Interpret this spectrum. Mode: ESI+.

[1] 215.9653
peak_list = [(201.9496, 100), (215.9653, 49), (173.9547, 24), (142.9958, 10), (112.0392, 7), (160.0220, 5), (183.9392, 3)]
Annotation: [M+H]+ of C7H6BrNO2; best candidate, uncertain: methyl 6-bromopyridine-2-carboxylate, COC(=O)c1cccc(Br)n1. Likely class: Pyridines and derivatives. Confidence 0.64.
Peak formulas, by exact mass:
- m/z 215.9653 precursor
- m/z 201.9496 C6H5BrNO2+
- m/z 173.9547 C5H5BrNO+
- m/z 112.0392 C5H6NO2+
Possible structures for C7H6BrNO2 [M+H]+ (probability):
- methyl 6-bromopyridine-2-carboxylate, COC(=O)c1cccc(Br)n1 (64%)
- methyl 5-bromopyridine-2-carboxylate, COC(=O)c1ccc(Br)cn1 (4%)
- other (32%)

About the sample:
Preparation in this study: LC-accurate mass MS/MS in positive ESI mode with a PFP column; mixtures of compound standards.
Method: positive ESI, PFP column
Run type: standard
Material: mixture of reference compounds (metabolites and exposome chemicals)
Study: 2022 CASMI Contest - Raw Data
MassIVE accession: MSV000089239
